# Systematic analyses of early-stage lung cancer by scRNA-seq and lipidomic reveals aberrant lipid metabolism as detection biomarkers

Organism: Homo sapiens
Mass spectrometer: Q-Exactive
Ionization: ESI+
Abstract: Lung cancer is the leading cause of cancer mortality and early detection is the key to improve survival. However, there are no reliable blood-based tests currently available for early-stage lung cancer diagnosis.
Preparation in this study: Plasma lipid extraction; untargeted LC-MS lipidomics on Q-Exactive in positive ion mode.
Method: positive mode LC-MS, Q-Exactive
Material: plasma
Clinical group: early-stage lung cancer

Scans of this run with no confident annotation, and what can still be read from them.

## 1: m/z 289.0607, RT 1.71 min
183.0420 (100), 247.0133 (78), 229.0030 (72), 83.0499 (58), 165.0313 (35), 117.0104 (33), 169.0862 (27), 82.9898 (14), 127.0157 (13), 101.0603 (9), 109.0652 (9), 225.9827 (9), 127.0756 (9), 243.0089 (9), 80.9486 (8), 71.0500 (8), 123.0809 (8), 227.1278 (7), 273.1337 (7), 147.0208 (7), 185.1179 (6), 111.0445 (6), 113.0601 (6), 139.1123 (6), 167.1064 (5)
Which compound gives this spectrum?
By mass alone: 83.0499 C5H7O+, 71.0500 C4H7O+.

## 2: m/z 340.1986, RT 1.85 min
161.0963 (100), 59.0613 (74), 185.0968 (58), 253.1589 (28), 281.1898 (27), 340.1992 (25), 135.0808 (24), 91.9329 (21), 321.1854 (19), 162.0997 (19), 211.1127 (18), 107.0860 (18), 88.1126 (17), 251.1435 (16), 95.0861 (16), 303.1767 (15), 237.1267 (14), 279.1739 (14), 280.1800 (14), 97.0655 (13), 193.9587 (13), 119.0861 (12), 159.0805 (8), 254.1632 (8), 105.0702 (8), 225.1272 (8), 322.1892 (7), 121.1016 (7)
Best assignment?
Mass differences fit C2H4O2 to 280.1800. By mass alone: 121.1016 C9H13+, 119.0861 C9H11+, 107.0860 C8H11+, 105.0702 C8H9+, 95.0861 C7H11+, 88.1126 C5H14N+, 59.0613 C2H7N2+. Candidate ion formulas, none certain: C15H26N5O4+ (61% of fragment height).

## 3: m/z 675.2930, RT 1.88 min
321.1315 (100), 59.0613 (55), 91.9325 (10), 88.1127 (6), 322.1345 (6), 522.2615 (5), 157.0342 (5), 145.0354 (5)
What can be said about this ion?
By mass alone: 88.1127 C5H14N+, 59.0613 C2H7N2+. Candidate ion formulas, none certain: C25H47N4O17+ (65% of fragment height).

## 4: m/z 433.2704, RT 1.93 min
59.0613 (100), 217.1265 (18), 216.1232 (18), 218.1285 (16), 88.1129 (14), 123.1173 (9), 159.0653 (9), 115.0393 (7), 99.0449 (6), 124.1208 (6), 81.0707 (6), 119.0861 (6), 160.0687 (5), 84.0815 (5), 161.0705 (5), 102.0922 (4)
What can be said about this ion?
By mass alone: 123.1173 C9H15+, 119.0861 C9H11+, 115.0393 C5H7O3+, 99.0449 C5H7O2+, 88.1129 C5H14N+, 84.0815 C5H10N+, 81.0707 C6H9+, 59.0613 C2H7N2+.

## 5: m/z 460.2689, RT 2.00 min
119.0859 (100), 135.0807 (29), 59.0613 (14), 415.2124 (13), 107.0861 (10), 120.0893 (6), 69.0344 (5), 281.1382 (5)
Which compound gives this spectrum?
Mass differences fit C2H7N to 415.2124. By mass alone: 119.0859 C9H11+, 107.0861 C8H11+, 59.0613 C2H7N2+.

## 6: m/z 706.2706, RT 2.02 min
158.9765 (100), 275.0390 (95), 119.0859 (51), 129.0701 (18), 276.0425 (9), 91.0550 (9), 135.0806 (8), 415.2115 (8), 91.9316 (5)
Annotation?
By mass alone: 129.0701 C10H9+, 119.0859 C9H11+, 91.0550 C7H7+.

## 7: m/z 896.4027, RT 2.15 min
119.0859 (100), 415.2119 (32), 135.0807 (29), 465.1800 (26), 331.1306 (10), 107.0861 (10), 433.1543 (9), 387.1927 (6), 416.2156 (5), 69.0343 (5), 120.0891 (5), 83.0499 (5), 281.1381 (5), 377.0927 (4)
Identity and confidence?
By mass alone: 119.0859 C9H11+, 107.0861 C8H11+.

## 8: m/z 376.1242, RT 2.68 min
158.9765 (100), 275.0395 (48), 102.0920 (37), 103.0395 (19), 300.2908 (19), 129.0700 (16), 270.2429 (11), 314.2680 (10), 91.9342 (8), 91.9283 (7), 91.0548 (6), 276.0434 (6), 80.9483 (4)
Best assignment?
By mass alone: 129.0700 C10H9+, 103.0395 C4H7O3+, 91.0548 C7H7+.

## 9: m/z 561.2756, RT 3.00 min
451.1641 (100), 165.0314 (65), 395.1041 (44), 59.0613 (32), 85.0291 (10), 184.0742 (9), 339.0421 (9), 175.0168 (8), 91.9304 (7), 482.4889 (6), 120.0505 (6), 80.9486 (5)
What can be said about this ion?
By mass alone: 85.0291 C4H5O2+, 59.0613 C2H7N2+.

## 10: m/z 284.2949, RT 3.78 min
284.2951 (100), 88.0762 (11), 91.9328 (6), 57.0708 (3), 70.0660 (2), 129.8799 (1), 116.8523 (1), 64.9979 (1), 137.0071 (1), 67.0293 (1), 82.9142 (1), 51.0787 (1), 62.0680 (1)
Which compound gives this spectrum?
Ion C18H38NO+, likely [M+H]+ of C18H37NO; structure open.

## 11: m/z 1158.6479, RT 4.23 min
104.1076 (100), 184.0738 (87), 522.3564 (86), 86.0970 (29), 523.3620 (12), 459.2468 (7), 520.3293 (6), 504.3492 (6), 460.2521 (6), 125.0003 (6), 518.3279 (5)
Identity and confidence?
By mass alone: 104.1076 C5H14NO+, 86.0970 C5H12N+.

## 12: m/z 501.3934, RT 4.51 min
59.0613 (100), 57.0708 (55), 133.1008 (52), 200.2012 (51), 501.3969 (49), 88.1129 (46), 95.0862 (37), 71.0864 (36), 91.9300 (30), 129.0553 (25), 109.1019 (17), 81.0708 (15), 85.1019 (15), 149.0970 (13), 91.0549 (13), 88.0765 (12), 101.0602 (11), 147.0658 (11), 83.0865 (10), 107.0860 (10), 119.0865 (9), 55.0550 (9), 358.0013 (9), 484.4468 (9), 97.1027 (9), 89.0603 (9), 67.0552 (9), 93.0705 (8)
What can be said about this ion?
Ion formula probably C32H53O4+. A better scan would help confirm this.

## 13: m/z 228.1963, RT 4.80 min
95.0861 (100, C7H11+), 109.1017 (69, C8H13+), 84.9604 (47), 81.0706 (45, C6H9+), 175.1482 (45, C13H19+ (2 H2O + NH3 lost)), 184.0998 (40), 83.0863 (39, C6H11+), 67.0550 (30, C5H7+), 97.1019 (25, C7H13+), 186.0580 (23), 69.0707 (22, C5H9+), 193.1585 (19, C13H21O+ (H2O + NH3 lost)), 55.0551 (19, C4H7+), 147.1171 (18, C11H15+ (C2H11NO2 lost)), 106.0657 (17, C7H8N+), 133.1017 (10, C10H13+ (C3H13NO2 lost)), 210.1860 (10, C13H24NO+ (H2O lost)), 151.1483 (8, C11H19+ (C2H7NO2 lost)), 185.1039 (7), 93.0704 (7, C7H9+), 149.0241 (7), 97.0655 (6, C6H9O+), 85.0656 (6, C5H9O+), 123.1178 (6, C9H15+), 137.0963 (6), 211.1689 (6), 102.9711 (5), 107.0860 (5, C8H11+)
What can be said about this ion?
Ion C13H26NO2+, likely [M+H]+ of C13H25NO2; structure open.

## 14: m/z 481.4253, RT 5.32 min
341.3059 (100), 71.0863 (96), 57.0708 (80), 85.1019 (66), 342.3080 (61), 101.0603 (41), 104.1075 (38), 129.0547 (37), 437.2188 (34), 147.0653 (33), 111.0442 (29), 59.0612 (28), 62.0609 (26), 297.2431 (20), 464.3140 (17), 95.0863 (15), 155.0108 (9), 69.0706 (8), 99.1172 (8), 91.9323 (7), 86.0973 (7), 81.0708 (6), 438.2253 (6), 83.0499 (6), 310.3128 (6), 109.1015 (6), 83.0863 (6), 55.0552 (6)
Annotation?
By mass alone: 109.1015 C8H13+, 104.1075 C5H14NO+, 99.1172 C7H15+, 95.0863 C7H11+, 86.0973 C5H12N+, 85.1019 C6H13+, 83.0863 C6H11+, 83.0499 C5H7O+, 81.0708 C6H9+, 71.0863 C5H11+, 69.0706 C5H9+, 62.0609 C2H8NO+, 59.0612 C2H7N2+, 57.0708 C4H9+, 55.0552 C4H7+.

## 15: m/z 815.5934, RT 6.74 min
341.2368 (100), 457.2843 (59), 359.2472 (44, C18H36N2O3P+), 184.0737 (27, C5H15NO4P+), 323.2250 (24), 342.2393 (11), 415.2724 (9), 397.2648 (7), 458.2890 (7), 86.0973 (6, C5H12N+)
Which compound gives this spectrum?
Ion formula probably C44H84N2O9P+. This ion alone may not settle the call.
